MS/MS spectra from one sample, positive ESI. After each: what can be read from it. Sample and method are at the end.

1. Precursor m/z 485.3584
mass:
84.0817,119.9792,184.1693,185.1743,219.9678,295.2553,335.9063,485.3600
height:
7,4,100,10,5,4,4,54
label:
C5H10N+,-,C11H22NO+,-,-,-,-,precursor
Assignment: Tentative composition C26H49N2O6+. (p = 0.50). tR 44 s.
Ranked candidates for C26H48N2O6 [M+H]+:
CC1(C)CC(O)CC(C)(C)N1CCOC(=O)CCC(=O)OCCN1C(C)(C)CC(O)CC1(C)C (in silico) (0.16)
not listed (0.84)

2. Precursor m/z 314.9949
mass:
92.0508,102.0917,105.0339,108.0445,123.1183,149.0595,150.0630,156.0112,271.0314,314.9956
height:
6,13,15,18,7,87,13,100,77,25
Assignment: Fragments with one fitting formula: 108.0445 C6H6NO+, 102.0917 C5H12NO+. tR 131 s.

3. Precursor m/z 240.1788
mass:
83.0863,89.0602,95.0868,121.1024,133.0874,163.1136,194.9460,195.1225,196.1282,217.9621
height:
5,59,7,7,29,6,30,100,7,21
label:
C6H11+,C4H9O2+,C7H11+,C9H13+,-,-,-,C8H19O5+,-,-
Assignment: C10H26NO5+; most likely C10H22O5 as [M+NH4]+. No structure assigned. Class: Organooxygen compounds. (p = 0.75). tR 175 s.
Ranked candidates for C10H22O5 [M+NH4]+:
3,6,9,12-Tetraoxatetradecan-1-ol, CCOCCOCCOCCOCCO (0.28)
not listed (0.72)

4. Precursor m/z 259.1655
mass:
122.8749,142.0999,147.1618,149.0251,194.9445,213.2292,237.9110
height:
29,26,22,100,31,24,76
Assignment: Tentative composition C12H23N2O4+. A better scan would help confirm this. Some main peaks are unassigned, so the spectrum may be mixed. tR 192 s.

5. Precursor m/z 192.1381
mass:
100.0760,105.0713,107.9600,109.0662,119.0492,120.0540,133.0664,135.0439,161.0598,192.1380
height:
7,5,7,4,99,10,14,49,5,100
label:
C5H10NO+,-,-,-,C8H7O+,-,-,-,-,precursor
Assignment: Ion formula C12H18NO+; adduct and structure open. A better scan would help confirm this. (p = 0.98). tR 235 s.

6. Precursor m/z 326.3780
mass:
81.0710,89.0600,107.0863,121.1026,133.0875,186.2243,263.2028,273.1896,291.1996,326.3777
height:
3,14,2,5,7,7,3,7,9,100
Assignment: Tentative composition C22H48N+. A better scan would help confirm this. tR 270 s.

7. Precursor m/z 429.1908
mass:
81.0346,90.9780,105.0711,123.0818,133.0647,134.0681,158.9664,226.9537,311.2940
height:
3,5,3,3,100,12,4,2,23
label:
-,-,-,-,C9H9O+,-,-,-,-
Assignment: Tentative composition C24H29O7+. A better scan would help confirm this. (p = 0.81). tR 274 s.

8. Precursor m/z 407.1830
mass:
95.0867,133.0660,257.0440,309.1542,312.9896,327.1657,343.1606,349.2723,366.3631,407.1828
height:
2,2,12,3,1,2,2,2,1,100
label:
C7H11+,C9H9O+,C14H9O5+,-,-,-,-,-,-,precursor
Assignment: Tentative composition C23H28NaO5+. (p = 0.51). tR 315 s.

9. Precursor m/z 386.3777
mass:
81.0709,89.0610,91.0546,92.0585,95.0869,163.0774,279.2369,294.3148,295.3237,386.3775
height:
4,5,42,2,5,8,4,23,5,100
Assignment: Fragments with one fitting formula: 91.0546 C7H7+, 81.0709 C6H9+. tR 318 s.

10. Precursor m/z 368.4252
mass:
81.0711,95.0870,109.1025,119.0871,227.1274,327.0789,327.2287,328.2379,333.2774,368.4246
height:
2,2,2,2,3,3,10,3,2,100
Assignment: No annotation. tR 331 s.

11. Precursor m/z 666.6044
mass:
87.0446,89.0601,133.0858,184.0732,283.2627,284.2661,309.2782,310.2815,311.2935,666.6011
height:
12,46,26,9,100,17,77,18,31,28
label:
C4H7O2+,-,-,-,C18H35O2+,-,-,-,-,precursor
Assignment: C41H80NO5+; most likely C41H80NO5 as [M]+. No structure assigned. (p = 0.82). tR 335 s.
Ranked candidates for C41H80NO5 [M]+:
CCCCCCCCC=CCCCCCCCC(=O)OCC[N+](C)(CCO)CCOC(=O)CCCCCCCCCCCCCCC (in silico) (0.20)
not listed (0.80)

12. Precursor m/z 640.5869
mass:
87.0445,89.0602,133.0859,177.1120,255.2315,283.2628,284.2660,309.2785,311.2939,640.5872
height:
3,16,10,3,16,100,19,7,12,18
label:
-,-,-,-,C16H31O2+,C18H35O2+,-,C20H37O2+,-,precursor
Assignment: Tentative composition C39H78NO5+. tR 337 s.

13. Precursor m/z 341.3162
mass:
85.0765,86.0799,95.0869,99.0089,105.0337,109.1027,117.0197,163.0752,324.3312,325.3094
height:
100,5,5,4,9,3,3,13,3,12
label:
C4H9N2+,-,-,-,C7H5O+,-,-,-,-,-
Assignment: Tentative composition C20H41N2O2+. Another ion of the same compound would help confirm this. (p = 0.72). tR 352 s.

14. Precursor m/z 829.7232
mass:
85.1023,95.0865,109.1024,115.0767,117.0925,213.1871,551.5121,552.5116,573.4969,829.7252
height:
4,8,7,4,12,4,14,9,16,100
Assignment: Fragments with one fitting formula: 95.0865 C7H11+. tR 454 s.

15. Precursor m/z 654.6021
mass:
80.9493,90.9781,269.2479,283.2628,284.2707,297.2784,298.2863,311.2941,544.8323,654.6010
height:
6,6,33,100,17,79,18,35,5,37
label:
-,-,C17H33O2+,C18H35O2+,-,C19H37O2+,-,C20H39O2+,-,precursor
Assignment: Tentative composition C40H80NO5+. tR 454 s.

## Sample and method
Listed for the study as a whole: Homo sapiens, environmental samples
Instrument: Orbitrap (Q-Exactive)
Preparation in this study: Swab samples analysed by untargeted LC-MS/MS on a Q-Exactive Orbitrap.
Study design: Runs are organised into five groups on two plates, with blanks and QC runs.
Material: swab
MassIVE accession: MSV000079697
